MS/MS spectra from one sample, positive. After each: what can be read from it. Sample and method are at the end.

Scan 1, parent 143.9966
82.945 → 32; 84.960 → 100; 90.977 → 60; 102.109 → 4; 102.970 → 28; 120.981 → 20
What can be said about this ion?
Reads as inorganic or metal-containing ion. Retention time: 0.2 min.

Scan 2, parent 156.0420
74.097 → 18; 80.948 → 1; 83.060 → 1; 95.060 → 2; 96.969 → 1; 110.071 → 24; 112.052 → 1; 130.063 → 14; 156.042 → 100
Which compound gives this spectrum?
Reads as inorganic or metal-containing ion. This scan alone may not settle the call. Retention time: 0.2 min.

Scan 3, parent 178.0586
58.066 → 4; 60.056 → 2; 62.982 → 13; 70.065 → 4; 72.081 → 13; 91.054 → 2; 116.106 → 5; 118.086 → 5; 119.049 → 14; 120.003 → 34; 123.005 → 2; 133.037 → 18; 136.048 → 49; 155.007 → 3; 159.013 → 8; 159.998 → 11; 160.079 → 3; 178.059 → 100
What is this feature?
[M+Na]+ of C6H9N3O2; best candidate, uncertain: histidine, NC(Cc1c[nH]cn1)C(=O)O. Retention time: 0.3 min.

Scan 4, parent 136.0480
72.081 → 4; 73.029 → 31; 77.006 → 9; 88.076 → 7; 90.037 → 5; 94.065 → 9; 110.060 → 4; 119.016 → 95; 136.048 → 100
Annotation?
Tentative composition C4H7N3NaO+. Possibly formed in the source. Some main peaks are unassigned, so the spectrum may be mixed. Retention time: 0.3 min.

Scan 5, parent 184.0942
80.948 → 15; 82.945 → 26; 84.960 → 9; 91.032 → 5; 125.021 → 100 [C4H6NaO3+]; 173.188 → 6; 184.095 → 11 [C7H15NNaO3+ precursor]
Which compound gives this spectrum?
Tentative composition C7H15NNaO3+. Retention time: 0.3 min.

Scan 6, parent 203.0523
60.081 → 10; 70.065 → 2; 82.945 → 5; 85.028 → 57 [C4H5O2+]; 100.076 → 10; 116.071 → 2; 144.102 → 2; 145.049 → 9 [C6H9O4+]; 203.052 → 100 [C6H12NaO6+ precursor]
Annotation?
Tentative composition C6H12NaO6+. Retention time: 0.3 min.

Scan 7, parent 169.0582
55.029 → 6 [C2H3N2+]; 70.040 → 6; 96.068 → 9; 97.076 → 5; 98.035 → 13; 99.019 → 9 [C3H3N2O2+]; 109.076 → 19; 124.037 → 7 [C4H7NNaO2+]; 124.087 → 22; 126.030 → 100; 126.102 → 7; 141.041 → 86; 144.040 → 12; 151.048 → 97 [C5H8N2NaO2+]; 152.009 → 21; 152.032 → 43 [C5H7NNaO3+]; 169.059 → 13 [C5H10N2NaO3+ precursor]
What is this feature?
Likely Glutamine, NC(=O)CCC(N)C(=O)O (C5H10N2O3, [M+Na]+). Likely class: Carboxylic acids and derivatives. Retention time: 0.3 min.
Possible structures for C5H10N2O3 [M+Na]+ (probability): Glutamine, NC(=O)CCC(N)C(=O)O 83%; none of these 17%

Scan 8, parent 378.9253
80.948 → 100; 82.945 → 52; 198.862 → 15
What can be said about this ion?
Reads as inorganic or metal-containing ion. Retention time: 0.3 min.

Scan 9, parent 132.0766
61.011 → 5; 70.065 → 6; 85.084 → 5; 86.060 → 10; 87.026 → 10; 87.055 → 5 [C3H7N2O+]; 90.055 → 100 [C3H8NO2+]; 90.903 → 5; 132.077 → 61 [C4H10N3O2+ precursor]
Best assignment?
Likely Creatine, CN(CC(=O)O)C(=N)N (C4H9N3O2, [M+H]+). Likely class: Carboxylic acids and derivatives. Retention time: 0.3 min.
Possible structures for C4H9N3O2 [M+H]+ (probability): Creatine, CN(CC(=O)O)C(=N)N 86%; none of these 14%

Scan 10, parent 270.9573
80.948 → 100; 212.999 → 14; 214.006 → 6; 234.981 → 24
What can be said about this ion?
Reads as inorganic or metal-containing ion. Retention time: 0.3 min.

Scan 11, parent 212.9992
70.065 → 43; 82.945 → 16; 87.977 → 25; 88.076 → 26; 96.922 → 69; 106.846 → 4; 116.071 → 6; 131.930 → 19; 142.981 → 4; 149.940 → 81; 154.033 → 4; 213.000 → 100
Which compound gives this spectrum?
Reads as inorganic or metal-containing ion. Retention time: 0.3 min.

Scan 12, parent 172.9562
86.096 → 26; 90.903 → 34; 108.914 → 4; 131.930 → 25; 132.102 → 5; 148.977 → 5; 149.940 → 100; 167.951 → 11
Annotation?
Reads as inorganic or metal-containing ion. Retention time: 0.3 min.

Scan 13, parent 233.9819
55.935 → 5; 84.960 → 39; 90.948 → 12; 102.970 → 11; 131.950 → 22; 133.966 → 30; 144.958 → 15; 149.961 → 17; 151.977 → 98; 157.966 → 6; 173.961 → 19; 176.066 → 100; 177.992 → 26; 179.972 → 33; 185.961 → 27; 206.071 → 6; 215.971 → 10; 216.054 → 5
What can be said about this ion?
Reads as inorganic or metal-containing ion. Retention time: 0.3 min.

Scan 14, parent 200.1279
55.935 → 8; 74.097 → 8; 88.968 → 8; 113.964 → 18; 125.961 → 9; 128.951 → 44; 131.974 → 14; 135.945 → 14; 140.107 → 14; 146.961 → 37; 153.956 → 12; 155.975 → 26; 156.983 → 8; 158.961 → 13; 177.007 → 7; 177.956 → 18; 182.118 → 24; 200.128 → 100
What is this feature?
Ion formula C10H18NO3+; adduct and structure open. This scan alone may not settle the call. Some main peaks are unassigned, so the spectrum may be mixed. Retention time: 0.4 min.

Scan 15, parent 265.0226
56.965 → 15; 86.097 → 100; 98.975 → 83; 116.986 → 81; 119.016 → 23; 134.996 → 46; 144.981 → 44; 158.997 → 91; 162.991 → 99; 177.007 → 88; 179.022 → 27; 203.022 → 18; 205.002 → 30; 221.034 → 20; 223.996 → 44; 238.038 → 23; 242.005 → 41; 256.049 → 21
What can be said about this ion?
Reads as calcium adduct ion (CaC7H13O8+). Retention time: 0.4 min.

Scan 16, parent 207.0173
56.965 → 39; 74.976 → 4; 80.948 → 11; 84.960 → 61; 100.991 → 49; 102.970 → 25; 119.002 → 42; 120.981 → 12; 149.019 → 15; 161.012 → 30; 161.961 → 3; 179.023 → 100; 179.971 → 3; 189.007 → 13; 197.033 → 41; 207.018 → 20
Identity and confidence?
Reads as calcium adduct ion (CaC5H11O6+). Retention time: 0.4 min.

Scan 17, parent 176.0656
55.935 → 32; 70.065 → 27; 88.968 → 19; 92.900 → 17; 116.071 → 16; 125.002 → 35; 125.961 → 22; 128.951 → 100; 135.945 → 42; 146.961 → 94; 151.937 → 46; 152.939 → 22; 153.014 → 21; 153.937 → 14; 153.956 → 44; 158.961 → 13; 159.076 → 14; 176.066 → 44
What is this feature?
Not annotated. Retention time: 0.4 min.

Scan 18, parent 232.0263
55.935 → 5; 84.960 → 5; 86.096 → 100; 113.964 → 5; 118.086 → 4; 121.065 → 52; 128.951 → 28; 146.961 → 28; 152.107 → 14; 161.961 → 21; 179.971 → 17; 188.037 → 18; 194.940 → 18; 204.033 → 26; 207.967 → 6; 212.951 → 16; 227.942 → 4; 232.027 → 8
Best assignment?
Precursor loses CO2 to 188.037. Retention time: 0.4 min.

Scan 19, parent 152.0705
59.073 → 3; 70.942 → 6; 88.952 → 3; 92.900 → 10; 107.960 → 3; 110.060 → 97 [C6H8NO+]; 111.044 → 4; 111.063 → 4; 111.968 → 14; 128.019 → 4; 129.979 → 7; 133.927 → 3; 152.071 → 100 [C8H10NO2+ precursor]
Identity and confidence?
[M+H]+ of C8H9NO2; best candidate, uncertain: Acetaminophen, CC(=O)Nc1ccc(O)cc1. Retention time: 0.4 min.
Possible structures for C8H9NO2 [M+H]+ (probability): Acetaminophen, CC(=O)Nc1ccc(O)cc1 51%; 2-Acetamidophenol, CC(=O)Nc1ccccc1O 5%; none of these 44%

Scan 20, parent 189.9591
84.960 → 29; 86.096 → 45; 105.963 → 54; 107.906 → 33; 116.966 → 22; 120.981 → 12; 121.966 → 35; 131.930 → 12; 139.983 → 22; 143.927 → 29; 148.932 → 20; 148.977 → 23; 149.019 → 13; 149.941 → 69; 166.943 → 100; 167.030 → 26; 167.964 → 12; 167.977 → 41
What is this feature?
Reads as inorganic or metal-containing ion. Retention time: 0.5 min.

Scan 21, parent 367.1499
130.065 → 9 [C9H8N+]; 132.081 → 8 [C9H10N+]; 144.081 → 36 [C10H10N+]; 156.080 → 43 [C11H10N+]; 168.081 → 11 [C12H10N+]; 170.060 → 10 [C11H8NO+]; 184.076 → 24 [C12H10NO+]; 188.070 → 57 [C11H10NO2+]; 202.087 → 42 [C12H12NO2+]; 229.098 → 43 [C13H13N2O2+]; 230.081 → 100 [C13H12NO3+]; 247.108 → 46 [C13H15N2O3+]; 254.082 → 12 [C15H12NO3+]; 258.112 → 9 [C15H16NO3+]; 296.090 → 10; 332.112 → 35 [C17H18NO6+]; 350.125 → 24; 367.150 → 33 [C17H23N2O7+ precursor]
Which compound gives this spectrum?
[M+H]+ of C17H22N2O7; probably 1-beta-D-Glucopyranosyl-L-tryptophan, NC(Cc1cn(C2OC(CO)C(O)C(O)C2O)c2ccccc12)C(=O)O or a near isomer. Retention time: 0.5 min.
Possible structures for C17H22N2O7 [M+H]+ (probability): Tryptophan 2-C-mannoside, NC(Cc1c(C2OC(CO)C(O)C(O)C2O)[nH]c2ccccc12)C(=O)O 30%; O=C(O)C1Cc2c([nH]c3ccccc23)C(C(O)C(O)C(O)C(O)CO)N1 12%; 1-beta-D-Glucopyranosyl-L-tryptophan, NC(Cc1cn(C2OC(CO)C(O)C(O)C2O)c2ccccc12)C(=O)O 10%; none of these 48%

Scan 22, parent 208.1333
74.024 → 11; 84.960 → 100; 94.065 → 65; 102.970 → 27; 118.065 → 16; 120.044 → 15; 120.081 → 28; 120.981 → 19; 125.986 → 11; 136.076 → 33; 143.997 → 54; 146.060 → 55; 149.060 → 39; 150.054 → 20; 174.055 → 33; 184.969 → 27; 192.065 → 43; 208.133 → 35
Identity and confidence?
Tentative composition C12H18NO2+. Retention time: 0.5 min.

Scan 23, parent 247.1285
72.081 → 100 [C4H10N+ valine immonium]; 84.044 → 41 [C4H6NO+]; 118.086 → 89 [C5H12NO2+ (*NC(C(=O)O)C(C)C)]; 130.050 → 21 [C5H8NO3+ (*C(=O)CCC(N)C(=O)O)]; 156.102 → 6 [C8H14NO2+]; 184.097 → 28 [C9H14NO3+]; 224.927 → 9; 230.102 → 24 [C10H16NO5+]; 247.130 → 20 [C10H19N2O5+ precursor]
Which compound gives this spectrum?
Likely gamma-glutamylvaline, CC(C)C(NC(=O)CCC(N)C(=O)O)C(=O)O (C10H18N2O5, [M+H]+). Likely class: Carboxylic acids and derivatives. Retention time: 0.5 min.
Possible structures for C10H18N2O5 [M+H]+ (probability): gamma-glutamylvaline, CC(C)C(NC(=O)CCC(N)C(=O)O)C(=O)O 71%; 2-amino-5-[[(1S)-1-carboxybutyl]amino]-5-oxopentanoic acid, CCCC(NC(=O)CCC(N)C(=O)O)C(=O)O 4%; none of these 25%

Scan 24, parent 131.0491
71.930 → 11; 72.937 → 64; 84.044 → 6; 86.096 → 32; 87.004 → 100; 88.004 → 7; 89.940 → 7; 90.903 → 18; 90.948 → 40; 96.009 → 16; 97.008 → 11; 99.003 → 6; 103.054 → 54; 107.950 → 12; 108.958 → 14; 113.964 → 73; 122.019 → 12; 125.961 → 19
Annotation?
Precursor loses CO to 103.054. Retention time: 0.5 min.

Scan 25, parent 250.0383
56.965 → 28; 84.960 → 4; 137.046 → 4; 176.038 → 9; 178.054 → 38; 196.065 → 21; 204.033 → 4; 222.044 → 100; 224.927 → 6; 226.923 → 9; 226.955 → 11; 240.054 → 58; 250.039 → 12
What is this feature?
Reads as calcium adduct ion (CaC10H12NO4+). Retention time: 0.5 min.

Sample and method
Sample origin: Homo sapiens
Instrument: Q Exactive
Extract: 80% ethanol
Dose: dilution factor 5
Method: Kinetex 1.7 um C18
Material: serum (NIST SRM 1950)
Study: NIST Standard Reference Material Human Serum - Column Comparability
Tags: GNPS, NIST, Serum, Chromatography
Repository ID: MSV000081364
